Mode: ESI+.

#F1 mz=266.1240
(105.032,4) "C7H5O+"
(116.066,5)
(136.063,5)
(140.021,4)
(145.050,5) "C6H9O4+"
(170.994,5)
(200.049,7)
(202.038,5)
(230.103,27) "C10H16NO5+ loss of 2 H2O"
(248.113,100) "C10H18NO6+ loss of H2O"
(249.114,15)
(266.125,23) "precursor"
Likely formula C10H19NO7 ([M+H]+, ion C10H20NO7+). A better scan would help confirm this. Retention 0.3 min.

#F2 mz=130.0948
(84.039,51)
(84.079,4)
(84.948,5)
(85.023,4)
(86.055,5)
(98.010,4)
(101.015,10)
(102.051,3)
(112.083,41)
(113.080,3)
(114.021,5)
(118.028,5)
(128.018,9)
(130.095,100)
Losses from the precursor: H2O to 112.083. Fragments with one fitting formula: 84.079 C5H10N+. No formula scored well. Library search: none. Retention 0.3 min.

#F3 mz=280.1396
(115.036,9)
(118.084,13) "C5H12NO2+"
(130.083,12)
(132.955,10)
(139.047,12)
(155.043,8)
(191.017,13)
(216.122,43) "C10H18NO4+ loss of CH2O2 + H2O"
(232.980,11)
(244.114,17)
(244.130,15)
(262.127,100) "C11H20NO6+ loss of H2O"
(263.133,30)
(280.136,16) "precursor"
Likely formula C11H21NO7 ([M+H]+, ion C11H22NO7+). Class: Carboxylic acids and derivatives. A better scan would help confirm this. Retention 0.3 min.
Chance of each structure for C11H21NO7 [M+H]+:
CC(C)C(NCC(=O)C(O)C(O)C(O)CO)C(=O)O 0.09
N-(1-Deoxy-1-fructosyl)valine, CC(C)C(NCC1(O)OC(CO)C(O)C1O)C(=O)O 0.07
N-(1-deoxy-fructopyranos-1-yl)-valine betaine, CC(C)C(NCC1(O)OCC(O)C(O)C1O)C(=O)O 0.07
not listed 0.77

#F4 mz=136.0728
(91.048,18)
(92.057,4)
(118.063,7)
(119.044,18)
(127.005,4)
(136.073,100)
Ion formula probably C6H11NNaO+. A better scan would help confirm this. Retention 0.4 min.

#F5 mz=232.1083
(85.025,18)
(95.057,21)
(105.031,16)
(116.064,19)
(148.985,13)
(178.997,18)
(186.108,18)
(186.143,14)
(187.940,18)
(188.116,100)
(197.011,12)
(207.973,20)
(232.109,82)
Losses from the precursor: CO2 to 188.116. Candidate ion formulas, none certain: C12H14N3O2+, score 0.11. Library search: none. Retention 1.0 min.

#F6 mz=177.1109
(97.058,31)
(103.991,10)
(123.020,8)
(123.074,16)
(134.934,7)
(137.017,12)
(141.089,100) "C8H13O2+ loss of 2 H2O"
(142.093,8)
(148.040,7)
(149.011,7)
(156.006,9)
(156.067,9)
(158.972,7)
(159.101,15) "C8H15O3+ loss of H2O"
Likely formula C8H16O4 ([M+H]+, ion C8H17O4+). A better scan would help confirm this. Retention 1.1 min.
Chance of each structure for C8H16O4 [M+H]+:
CC(O)C1(O)CCC(O)OC1C (in silico) 0.07
2,3-Dihydropyrenophorolic acid, CC(O)CCC(O)CCC(=O)O 0.04
not listed 0.89

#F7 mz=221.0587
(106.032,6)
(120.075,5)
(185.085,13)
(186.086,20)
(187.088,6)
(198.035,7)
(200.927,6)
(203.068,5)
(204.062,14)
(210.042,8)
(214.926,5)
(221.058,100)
Ion formula C10H10ClN4+; adduct and structure open. A better scan would help confirm this. Retention 1.4 min.

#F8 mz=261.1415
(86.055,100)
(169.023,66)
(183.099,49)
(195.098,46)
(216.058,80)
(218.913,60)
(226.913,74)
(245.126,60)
Ion formula probably C11H21N2O5+. A better scan would help confirm this. Retention 1.7 min.

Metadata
Species: Homo sapiens
Instrument: maXis
Sample: clinical group: healthy; material: skin
Study: DrugMetabolism
